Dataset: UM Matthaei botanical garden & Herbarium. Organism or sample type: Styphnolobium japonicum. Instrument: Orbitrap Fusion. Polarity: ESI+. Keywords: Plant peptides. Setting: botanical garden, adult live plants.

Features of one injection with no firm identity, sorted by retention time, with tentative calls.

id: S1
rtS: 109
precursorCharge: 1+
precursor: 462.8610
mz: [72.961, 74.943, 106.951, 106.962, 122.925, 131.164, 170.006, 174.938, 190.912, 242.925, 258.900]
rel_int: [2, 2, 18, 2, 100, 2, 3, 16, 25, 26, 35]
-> Likely inorganic or metal-containing ion. Confidence 0.80.

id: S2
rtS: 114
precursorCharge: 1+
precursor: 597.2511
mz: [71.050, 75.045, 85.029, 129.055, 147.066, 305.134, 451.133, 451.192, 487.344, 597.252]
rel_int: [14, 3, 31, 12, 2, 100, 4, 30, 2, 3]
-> Ion formula probably C24H41N2O15+. Another ion of the same compound would help confirm this. Confidence 0.55.
Peak assignments: 71.050 C4H7O+; 85.029 C4H5O2+; 129.055 C6H9O3+; 451.192 C18H31N2O11+; 597.252 C24H41N2O15+ precursor

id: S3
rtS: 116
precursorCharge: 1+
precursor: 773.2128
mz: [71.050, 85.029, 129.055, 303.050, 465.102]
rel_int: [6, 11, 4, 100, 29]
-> Likely formula C33H40O21 ([M+H]+, ion C33H41O21+). Confidence 1.00.
Candidates for C33H40O21 [M+H]+, with the chance of each: CC1OC(OC2C(Oc3c(-c4ccc(O)c(O)c4)oc4cc(OC5OC(CO)C(O)C(O)C5O)cc(O)c4c3=O)OC(CO)C(O)C2O)C(O)C(O)C1O (0.08); CC1OC(OCC2OC(Oc3c(-c4ccc(O)cc4)oc4cc(O)c(OC5OC(CO)C(O)C(O)C5O)c(O)c4c3=O)C(O)C(O)C2O)C(O)C(O)C1O (0.04); CC1OC(OCC2OC(Oc3cc(O)c4c(=O)c(OC5OC(CO)C(O)C(O)C5O)c(-c5ccc(O)c(O)c5)oc4c3)C(O)C(O)C2O)C(O)C(O)C1O (0.03); other (0.85)
Peak assignments: 71.050 C4H7O+; 85.029 C4H5O2+; 129.055 C6H9O3+; 303.050 C15H11O7+; 465.102 C21H21O12+

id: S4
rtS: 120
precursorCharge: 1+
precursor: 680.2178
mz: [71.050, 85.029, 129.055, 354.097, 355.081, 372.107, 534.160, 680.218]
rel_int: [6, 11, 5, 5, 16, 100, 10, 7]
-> Likely formula C31H37NO16 ([M+H]+, ion C31H38NO16+). Confidence 0.89.
Candidates for C31H37NO16 [M+H]+, with the chance of each: CC1OC(OC2C(Oc3c(-c4ccc(O)c(O)c4)oc4c(C5CCCN5)c(O)cc(O)c4c3=O)OC(CO)C(O)C2O)C(O)C(O)C1O (in silico) (0.15); CC1OC(OCC2OC(Oc3c(-c4ccc(O)c(O)c4)oc4c(C5CCCN5)c(O)cc(O)c4c3=O)C(O)C(O)C2O)C(O)C(O)C1O (in silico) (0.07); other (0.78)
Peak assignments: 71.050 C4H7O+; 85.029 C4H5O2+; 129.055 C6H9O3+; 354.097 C19H16NO6+; 355.081 C19H15O7+; 372.107 C19H18NO7+; 534.160 C25H28NO12+; 680.218 C31H38NO16+ precursor

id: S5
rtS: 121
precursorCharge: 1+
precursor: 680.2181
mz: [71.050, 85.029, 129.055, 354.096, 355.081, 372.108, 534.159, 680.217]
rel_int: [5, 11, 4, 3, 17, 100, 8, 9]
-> Likely formula C31H37NO16 ([M+H]+, ion C31H38NO16+). Confidence 0.89.
Candidates for C31H37NO16 [M+H]+, with the chance of each: CC1OC(OC2C(Oc3c(-c4ccc(O)c(O)c4)oc4c(C5CCCN5)c(O)cc(O)c4c3=O)OC(CO)C(O)C2O)C(O)C(O)C1O (in silico) (0.15); CC1OC(OCC2OC(Oc3c(-c4ccc(O)c(O)c4)oc4c(C5CCCN5)c(O)cc(O)c4c3=O)C(O)C(O)C2O)C(O)C(O)C1O (in silico) (0.07); other (0.78)
Peak assignments: 71.050 C4H7O+; 85.029 C4H5O2+; 355.081 C19H15O7+; 372.108 C19H18NO7+; 680.217 C31H38NO16+ precursor

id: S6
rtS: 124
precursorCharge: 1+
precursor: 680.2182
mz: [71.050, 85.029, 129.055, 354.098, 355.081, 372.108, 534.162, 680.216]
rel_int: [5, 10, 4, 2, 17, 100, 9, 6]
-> Likely formula C31H37NO16 ([M+H]+, ion C31H38NO16+). Confidence 0.89.
Candidates for C31H37NO16 [M+H]+, with the chance of each: CC1OC(OC2C(Oc3c(-c4ccc(O)c(O)c4)oc4c(C5CCCN5)c(O)cc(O)c4c3=O)OC(CO)C(O)C2O)C(O)C(O)C1O (in silico) (0.15); CC1OC(OCC2OC(Oc3c(-c4ccc(O)c(O)c4)oc4c(C5CCCN5)c(O)cc(O)c4c3=O)C(O)C(O)C2O)C(O)C(O)C1O (in silico) (0.07); other (0.78)
Peak assignments: 71.050 C4H7O+; 85.029 C4H5O2+; 355.081 C19H15O7+; 372.108 C19H18NO7+; 534.162 C25H28NO12+; 680.216 C31H38NO16+ precursor

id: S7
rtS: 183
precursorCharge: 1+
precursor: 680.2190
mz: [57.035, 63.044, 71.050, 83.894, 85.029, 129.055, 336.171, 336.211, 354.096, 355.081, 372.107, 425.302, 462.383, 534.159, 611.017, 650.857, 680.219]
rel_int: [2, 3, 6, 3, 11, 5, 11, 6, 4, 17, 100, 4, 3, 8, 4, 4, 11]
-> Likely formula C31H37NO16 ([M+H]+, ion C31H38NO16+). Confidence 0.87.
Candidates for C31H37NO16 [M+H]+, with the chance of each: CC1OC(OC2C(Oc3c(-c4ccc(O)c(O)c4)oc4c(C5CCCN5)c(O)cc(O)c4c3=O)OC(CO)C(O)C2O)C(O)C(O)C1O (in silico) (0.15); CC1OC(OCC2OC(Oc3c(-c4ccc(O)c(O)c4)oc4c(C5CCCN5)c(O)cc(O)c4c3=O)C(O)C(O)C2O)C(O)C(O)C1O (in silico) (0.07); other (0.78)
Peak assignments: 71.050 C4H7O+; 85.029 C4H5O2+; 129.055 C6H9O3+; 336.171 C22H24O3+•; 355.081 C19H15O7+; 372.107 C19H18NO7+; 680.219 C31H38NO16+ precursor

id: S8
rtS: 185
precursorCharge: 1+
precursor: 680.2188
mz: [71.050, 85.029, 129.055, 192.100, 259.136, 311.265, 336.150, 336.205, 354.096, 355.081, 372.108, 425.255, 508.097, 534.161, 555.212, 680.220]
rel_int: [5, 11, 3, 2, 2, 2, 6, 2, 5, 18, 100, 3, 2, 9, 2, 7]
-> Likely formula C31H37NO16 ([M+H]+, ion C31H38NO16+). Confidence 0.88.
Candidates for C31H37NO16 [M+H]+, with the chance of each: CC1OC(OC2C(Oc3c(-c4ccc(O)c(O)c4)oc4c(C5CCCN5)c(O)cc(O)c4c3=O)OC(CO)C(O)C2O)C(O)C(O)C1O (in silico) (0.15); CC1OC(OCC2OC(Oc3c(-c4ccc(O)c(O)c4)oc4c(C5CCCN5)c(O)cc(O)c4c3=O)C(O)C(O)C2O)C(O)C(O)C1O (in silico) (0.07); other (0.78)
Peak assignments: 71.050 C4H7O+; 85.029 C4H5O2+; 355.081 C19H15O7+; 372.108 C19H18NO7+; 534.161 C25H28NO12+; 680.220 C31H38NO16+ precursor

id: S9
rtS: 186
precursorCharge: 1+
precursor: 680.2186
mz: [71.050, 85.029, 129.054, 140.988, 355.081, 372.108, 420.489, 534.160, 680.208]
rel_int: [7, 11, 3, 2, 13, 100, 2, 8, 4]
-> Likely formula C31H37NO16 ([M+H]+, ion C31H38NO16+). Confidence 0.89.
Candidates for C31H37NO16 [M+H]+, with the chance of each: CC1OC(OC2C(Oc3c(-c4ccc(O)c(O)c4)oc4c(C5CCCN5)c(O)cc(O)c4c3=O)OC(CO)C(O)C2O)C(O)C(O)C1O (in silico) (0.15); CC1OC(OCC2OC(Oc3c(-c4ccc(O)c(O)c4)oc4c(C5CCCN5)c(O)cc(O)c4c3=O)C(O)C(O)C2O)C(O)C(O)C1O (in silico) (0.07); other (0.78)
Peak assignments: 71.050 C4H7O+; 85.029 C4H5O2+; 355.081 C19H15O7+; 372.108 C19H18NO7+; 534.160 C25H28NO12+

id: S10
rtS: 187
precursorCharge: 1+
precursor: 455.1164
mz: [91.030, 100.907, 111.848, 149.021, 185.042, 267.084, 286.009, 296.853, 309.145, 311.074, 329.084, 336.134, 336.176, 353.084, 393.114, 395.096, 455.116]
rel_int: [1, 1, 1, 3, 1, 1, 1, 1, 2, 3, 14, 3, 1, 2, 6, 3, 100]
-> [M+Na]+ of C18H24O12; a weak lead is Licoagroside B, Cc1occc(=O)c1OC1OC(COC(=O)CC(C)(O)CC(=O)O)C(O)C(O)C1O or something close to it. Confidence 0.68.
Candidates for C18H24O12 [M+Na]+, with the chance of each: Licoagroside B, Cc1occc(=O)c1OC1OC(COC(=O)CC(C)(O)CC(=O)O)C(O)C(O)C1O (0.68); other (0.32)
Peak assignments: 149.021 C6H6NaO3+; 185.042 C6H10NaO5+; 267.084 C11H16NaO6+; 311.074 C12H16NaO8+; 329.084 C12H18NaO9+; 353.084 C14H18NaO9+; 395.096 C16H20NaO10+ (loss of C2H4O2); 455.116 C18H24NaO12+ precursor

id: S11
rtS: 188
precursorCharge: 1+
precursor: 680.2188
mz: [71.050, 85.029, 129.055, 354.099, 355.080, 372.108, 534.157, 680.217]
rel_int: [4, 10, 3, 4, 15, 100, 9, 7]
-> Likely formula C31H37NO16 ([M+H]+, ion C31H38NO16+). Confidence 0.89.
Candidates for C31H37NO16 [M+H]+, with the chance of each: CC1OC(OC2C(Oc3c(-c4ccc(O)c(O)c4)oc4c(C5CCCN5)c(O)cc(O)c4c3=O)OC(CO)C(O)C2O)C(O)C(O)C1O (in silico) (0.15); CC1OC(OCC2OC(Oc3c(-c4ccc(O)c(O)c4)oc4c(C5CCCN5)c(O)cc(O)c4c3=O)C(O)C(O)C2O)C(O)C(O)C1O (in silico) (0.07); other (0.78)
Peak assignments: 71.050 C4H7O+; 85.029 C4H5O2+; 372.108 C19H18NO7+; 680.217 C31H38NO16+ precursor

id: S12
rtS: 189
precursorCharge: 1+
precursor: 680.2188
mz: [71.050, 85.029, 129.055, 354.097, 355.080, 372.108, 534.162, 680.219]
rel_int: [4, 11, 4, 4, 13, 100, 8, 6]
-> Likely formula C31H37NO16 ([M+H]+, ion C31H38NO16+). Confidence 0.89.
Candidates for C31H37NO16 [M+H]+, with the chance of each: CC1OC(OC2C(Oc3c(-c4ccc(O)c(O)c4)oc4c(C5CCCN5)c(O)cc(O)c4c3=O)OC(CO)C(O)C2O)C(O)C(O)C1O (in silico) (0.15); CC1OC(OCC2OC(Oc3c(-c4ccc(O)c(O)c4)oc4c(C5CCCN5)c(O)cc(O)c4c3=O)C(O)C(O)C2O)C(O)C(O)C1O (in silico) (0.07); other (0.78)
Peak assignments: 85.029 C4H5O2+; 354.097 C19H16NO6+; 372.108 C19H18NO7+; 534.162 C25H28NO12+; 680.219 C31H38NO16+ precursor

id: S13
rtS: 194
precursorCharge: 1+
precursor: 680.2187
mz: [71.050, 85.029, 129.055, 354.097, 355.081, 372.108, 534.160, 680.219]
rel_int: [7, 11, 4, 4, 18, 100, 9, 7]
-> Likely formula C31H37NO16 ([M+H]+, ion C31H38NO16+). Confidence 0.89.
Candidates for C31H37NO16 [M+H]+, with the chance of each: CC1OC(OC2C(Oc3c(-c4ccc(O)c(O)c4)oc4c(C5CCCN5)c(O)cc(O)c4c3=O)OC(CO)C(O)C2O)C(O)C(O)C1O (in silico) (0.15); CC1OC(OCC2OC(Oc3c(-c4ccc(O)c(O)c4)oc4c(C5CCCN5)c(O)cc(O)c4c3=O)C(O)C(O)C2O)C(O)C(O)C1O (in silico) (0.07); other (0.78)
Peak assignments: 71.050 C4H7O+; 85.029 C4H5O2+; 355.081 C19H15O7+; 372.108 C19H18NO7+; 534.160 C25H28NO12+; 680.219 C31H38NO16+ precursor

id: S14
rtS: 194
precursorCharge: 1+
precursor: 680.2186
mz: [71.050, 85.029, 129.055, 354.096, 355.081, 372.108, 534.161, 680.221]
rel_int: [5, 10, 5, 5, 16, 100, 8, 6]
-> Likely formula C31H37NO16 ([M+H]+, ion C31H38NO16+). Class: Flavonoids. Confidence 0.89.
Candidates for C31H37NO16 [M+H]+, with the chance of each: CC1OC(OC2C(Oc3c(-c4ccc(O)c(O)c4)oc4c(C5CCCN5)c(O)cc(O)c4c3=O)OC(CO)C(O)C2O)C(O)C(O)C1O (in silico) (0.15); CC1OC(OCC2OC(Oc3c(-c4ccc(O)c(O)c4)oc4c(C5CCCN5)c(O)cc(O)c4c3=O)C(O)C(O)C2O)C(O)C(O)C1O (in silico) (0.07); other (0.78)
Peak assignments: 71.050 C4H7O+; 85.029 C4H5O2+; 129.055 C6H9O3+; 355.081 C19H15O7+; 372.108 C19H18NO7+; 534.161 C25H28NO12+; 680.221 C31H38NO16+ precursor

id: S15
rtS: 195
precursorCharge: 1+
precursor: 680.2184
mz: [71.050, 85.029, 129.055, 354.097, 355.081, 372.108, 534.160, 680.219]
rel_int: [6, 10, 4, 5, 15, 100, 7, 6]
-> Likely formula C31H37NO16 ([M+H]+, ion C31H38NO16+). Class: Flavonoids. Confidence 0.89.
Candidates for C31H37NO16 [M+H]+, with the chance of each: CC1OC(OC2C(Oc3c(-c4ccc(O)c(O)c4)oc4c(C5CCCN5)c(O)cc(O)c4c3=O)OC(CO)C(O)C2O)C(O)C(O)C1O (in silico) (0.15); CC1OC(OCC2OC(Oc3c(-c4ccc(O)c(O)c4)oc4c(C5CCCN5)c(O)cc(O)c4c3=O)C(O)C(O)C2O)C(O)C(O)C1O (in silico) (0.07); other (0.78)
Peak assignments: 71.050 C4H7O+; 85.029 C4H5O2+; 129.055 C6H9O3+; 354.097 C19H16NO6+; 355.081 C19H15O7+; 372.108 C19H18NO7+; 534.160 C25H28NO12+; 680.219 C31H38NO16+ precursor

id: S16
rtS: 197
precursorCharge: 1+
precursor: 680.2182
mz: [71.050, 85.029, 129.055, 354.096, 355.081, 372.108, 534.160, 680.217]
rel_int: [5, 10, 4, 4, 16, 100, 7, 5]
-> Likely formula C31H37NO16 ([M+H]+, ion C31H38NO16+). Class: Flavonoids. Confidence 0.89.
Candidates for C31H37NO16 [M+H]+, with the chance of each: CC1OC(OC2C(Oc3c(-c4ccc(O)c(O)c4)oc4c(C5CCCN5)c(O)cc(O)c4c3=O)OC(CO)C(O)C2O)C(O)C(O)C1O (in silico) (0.15); CC1OC(OCC2OC(Oc3c(-c4ccc(O)c(O)c4)oc4c(C5CCCN5)c(O)cc(O)c4c3=O)C(O)C(O)C2O)C(O)C(O)C1O (in silico) (0.07); other (0.78)
Peak assignments: 71.050 C4H7O+; 85.029 C4H5O2+; 355.081 C19H15O7+; 372.108 C19H18NO7+; 680.217 C31H38NO16+ precursor

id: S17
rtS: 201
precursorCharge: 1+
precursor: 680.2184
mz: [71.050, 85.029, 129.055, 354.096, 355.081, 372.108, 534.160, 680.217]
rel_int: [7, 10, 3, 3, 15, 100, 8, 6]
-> Likely formula C31H37NO16 ([M+H]+, ion C31H38NO16+). Confidence 0.89.
Candidates for C31H37NO16 [M+H]+, with the chance of each: CC1OC(OC2C(Oc3c(-c4ccc(O)c(O)c4)oc4c(C5CCCN5)c(O)cc(O)c4c3=O)OC(CO)C(O)C2O)C(O)C(O)C1O (in silico) (0.15); CC1OC(OCC2OC(Oc3c(-c4ccc(O)c(O)c4)oc4c(C5CCCN5)c(O)cc(O)c4c3=O)C(O)C(O)C2O)C(O)C(O)C1O (in silico) (0.07); other (0.78)
Peak assignments: 71.050 C4H7O+; 85.029 C4H5O2+; 355.081 C19H15O7+; 372.108 C19H18NO7+; 680.217 C31H38NO16+ precursor

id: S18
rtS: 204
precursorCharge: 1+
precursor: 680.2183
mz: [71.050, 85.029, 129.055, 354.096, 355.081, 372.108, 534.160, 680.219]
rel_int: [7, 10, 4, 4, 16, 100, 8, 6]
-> Likely formula C31H37NO16 ([M+H]+, ion C31H38NO16+). Class: Flavonoids. Confidence 0.89.
Candidates for C31H37NO16 [M+H]+, with the chance of each: CC1OC(OC2C(Oc3c(-c4ccc(O)c(O)c4)oc4c(C5CCCN5)c(O)cc(O)c4c3=O)OC(CO)C(O)C2O)C(O)C(O)C1O (in silico) (0.15); CC1OC(OCC2OC(Oc3c(-c4ccc(O)c(O)c4)oc4c(C5CCCN5)c(O)cc(O)c4c3=O)C(O)C(O)C2O)C(O)C(O)C1O (in silico) (0.07); other (0.78)
Peak assignments: 71.050 C4H7O+; 85.029 C4H5O2+; 129.055 C6H9O3+; 355.081 C19H15O7+; 372.108 C19H18NO7+; 680.219 C31H38NO16+ precursor

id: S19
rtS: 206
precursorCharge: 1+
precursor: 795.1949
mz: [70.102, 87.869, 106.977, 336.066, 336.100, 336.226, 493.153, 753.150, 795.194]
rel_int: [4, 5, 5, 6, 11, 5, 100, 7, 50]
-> Likely formula C33H40O21 ([M+Na]+, ion C33H40NaO21+). Confidence 0.82.
Candidates for C33H40O21 [M+Na]+, with the chance of each: quercetin-3-O-glc-1-3-rham-1-6-glucoside, CC1OC(OCC2OC(Oc3c(-c4ccc(O)c(O)c4)oc4cc(O)cc(O)c4c3=O)C(O)C(O)C2O)C(O)C(OC2OC(CO)C(O)C(O)C2O)C1O (0.20); CC1OC(OCC2OC(Oc3c(-c4ccc(O)c(O)c4)oc4cc(O)cc(O)c4c3=O)C(O)C(O)C2OC2OC(CO)C(O)C(O)C2O)C(O)C(O)C1O (0.08); CC1OC(Oc2c(-c3ccc(O)c(O)c3)oc3cc(O)cc(O)c3c2=O)C(O)C(O)C1OC1OC(COC2OC(CO)C(O)C(O)C2O)C(O)C(O)C1O (0.06); Quercetin 3-(2G-rhamnosylgentiobioside), CC1OC(OC2C(Oc3c(-c4ccc(O)c(O)c4)oc4cc(O)cc(O)c4c3=O)OC(COC3OC(CO)C(O)C(O)C3O)C(O)C2O)C(O)C(O)C1O (0.03); Peruvianoside III, CC1OC(OCC2OC(Oc3c(-c4ccc(O)c(O)c4)oc4cc(O)cc(O)c4c3=O)C(OC3OC(CO)C(O)C(O)C3O)C(O)C2O)C(O)C(O)C1O (0.03); other (0.60)
Peak assignments: 336.100 C20H16O5+•; 493.153 C18H30NaO14+; 753.150 C30H34NaO21+ (loss of C3H6); 795.194 C33H40NaO21+ precursor

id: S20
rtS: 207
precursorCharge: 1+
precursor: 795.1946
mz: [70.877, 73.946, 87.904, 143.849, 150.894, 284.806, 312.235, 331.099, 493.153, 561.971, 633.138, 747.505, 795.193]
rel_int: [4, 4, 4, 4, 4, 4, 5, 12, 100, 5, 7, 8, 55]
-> Likely formula C33H40O21 ([M+Na]+, ion C33H40NaO21+). This scan alone may not settle the call. Confidence 0.77.
Candidates for C33H40O21 [M+Na]+, with the chance of each: quercetin-3-O-glc-1-3-rham-1-6-glucoside, CC1OC(OCC2OC(Oc3c(-c4ccc(O)c(O)c4)oc4cc(O)cc(O)c4c3=O)C(O)C(O)C2O)C(O)C(OC2OC(CO)C(O)C(O)C2O)C1O (0.14); CC1OC(OCC2OC(Oc3c(-c4ccc(O)c(O)c4)oc4cc(O)cc(O)c4c3=O)C(O)C(O)C2OC2OC(CO)C(O)C(O)C2O)C(O)C(O)C1O (0.06); CC1OC(Oc2c(-c3ccc(O)c(O)c3)oc3cc(O)cc(O)c3c2=O)C(O)C(O)C1OC1OC(COC2OC(CO)C(O)C(O)C2O)C(O)C(O)C1O (0.04); other (0.76)
Peak assignments: 331.099 C12H20NaO9+; 493.153 C18H30NaO14+; 795.193 C33H40NaO21+ precursor

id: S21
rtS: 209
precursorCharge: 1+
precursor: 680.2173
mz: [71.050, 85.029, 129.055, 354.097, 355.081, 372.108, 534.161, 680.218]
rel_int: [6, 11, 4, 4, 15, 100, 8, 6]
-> Likely formula C31H37NO16 ([M+H]+, ion C31H38NO16+). Class: Flavonoids. Confidence 0.89.
Candidates for C31H37NO16 [M+H]+, with the chance of each: CC1OC(OC2C(Oc3c(-c4ccc(O)c(O)c4)oc4c(C5CCCN5)c(O)cc(O)c4c3=O)OC(CO)C(O)C2O)C(O)C(O)C1O (in silico) (0.15); CC1OC(OCC2OC(Oc3c(-c4ccc(O)c(O)c4)oc4c(C5CCCN5)c(O)cc(O)c4c3=O)C(O)C(O)C2O)C(O)C(O)C1O (in silico) (0.07); other (0.78)
Peak assignments: 71.050 C4H7O+; 85.029 C4H5O2+; 129.055 C6H9O3+; 354.097 C19H16NO6+; 355.081 C19H15O7+; 372.108 C19H18NO7+; 534.161 C25H28NO12+; 680.218 C31H38NO16+ precursor

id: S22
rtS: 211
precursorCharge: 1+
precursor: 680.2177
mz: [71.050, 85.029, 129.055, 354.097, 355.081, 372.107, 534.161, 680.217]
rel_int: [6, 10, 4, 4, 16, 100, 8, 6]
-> Likely formula C31H37NO16 ([M+H]+, ion C31H38NO16+). Confidence 0.89.
Candidates for C31H37NO16 [M+H]+, with the chance of each: CC1OC(OC2C(Oc3c(-c4ccc(O)c(O)c4)oc4c(C5CCCN5)c(O)cc(O)c4c3=O)OC(CO)C(O)C2O)C(O)C(O)C1O (in silico) (0.15); CC1OC(OCC2OC(Oc3c(-c4ccc(O)c(O)c4)oc4c(C5CCCN5)c(O)cc(O)c4c3=O)C(O)C(O)C2O)C(O)C(O)C1O (in silico) (0.07); other (0.78)
Peak assignments: 71.050 C4H7O+; 85.029 C4H5O2+; 355.081 C19H15O7+; 372.107 C19H18NO7+; 534.161 C25H28NO12+; 680.217 C31H38NO16+ precursor

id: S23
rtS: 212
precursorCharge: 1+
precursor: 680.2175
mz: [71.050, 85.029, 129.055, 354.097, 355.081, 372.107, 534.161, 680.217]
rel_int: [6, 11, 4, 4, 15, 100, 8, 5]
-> Likely formula C31H37NO16 ([M+H]+, ion C31H38NO16+). Confidence 0.89.
Candidates for C31H37NO16 [M+H]+, with the chance of each: CC1OC(OC2C(Oc3c(-c4ccc(O)c(O)c4)oc4c(C5CCCN5)c(O)cc(O)c4c3=O)OC(CO)C(O)C2O)C(O)C(O)C1O (in silico) (0.15); CC1OC(OCC2OC(Oc3c(-c4ccc(O)c(O)c4)oc4c(C5CCCN5)c(O)cc(O)c4c3=O)C(O)C(O)C2O)C(O)C(O)C1O (in silico) (0.07); other (0.78)
Peak assignments: 71.050 C4H7O+; 85.029 C4H5O2+; 129.055 C6H9O3+; 355.081 C19H15O7+; 372.107 C19H18NO7+; 534.161 C25H28NO12+; 680.217 C31H38NO16+ precursor

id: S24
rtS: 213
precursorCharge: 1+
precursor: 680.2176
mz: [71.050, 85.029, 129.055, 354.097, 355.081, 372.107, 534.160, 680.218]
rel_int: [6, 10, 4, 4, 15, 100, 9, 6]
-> Likely formula C31H37NO16 ([M+H]+, ion C31H38NO16+). Class: Flavonoids. Confidence 0.89.
Candidates for C31H37NO16 [M+H]+, with the chance of each: CC1OC(OC2C(Oc3c(-c4ccc(O)c(O)c4)oc4c(C5CCCN5)c(O)cc(O)c4c3=O)OC(CO)C(O)C2O)C(O)C(O)C1O (in silico) (0.15); CC1OC(OCC2OC(Oc3c(-c4ccc(O)c(O)c4)oc4c(C5CCCN5)c(O)cc(O)c4c3=O)C(O)C(O)C2O)C(O)C(O)C1O (in silico) (0.07); other (0.78)
Peak assignments: 71.050 C4H7O+; 85.029 C4H5O2+; 354.097 C19H16NO6+; 355.081 C19H15O7+; 372.107 C19H18NO7+; 534.160 C25H28NO12+; 680.218 C31H38NO16+ precursor

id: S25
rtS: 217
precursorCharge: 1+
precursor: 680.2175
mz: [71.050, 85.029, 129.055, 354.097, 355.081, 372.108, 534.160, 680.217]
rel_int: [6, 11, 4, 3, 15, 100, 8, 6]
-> Likely formula C31H37NO16 ([M+H]+, ion C31H38NO16+). Confidence 0.89.
Candidates for C31H37NO16 [M+H]+, with the chance of each: CC1OC(OC2C(Oc3c(-c4ccc(O)c(O)c4)oc4c(C5CCCN5)c(O)cc(O)c4c3=O)OC(CO)C(O)C2O)C(O)C(O)C1O (in silico) (0.15); CC1OC(OCC2OC(Oc3c(-c4ccc(O)c(O)c4)oc4c(C5CCCN5)c(O)cc(O)c4c3=O)C(O)C(O)C2O)C(O)C(O)C1O (in silico) (0.07); other (0.78)
Peak assignments: 71.050 C4H7O+; 85.029 C4H5O2+; 129.055 C6H9O3+; 355.081 C19H15O7+; 372.108 C19H18NO7+; 534.160 C25H28NO12+; 680.217 C31H38NO16+ precursor
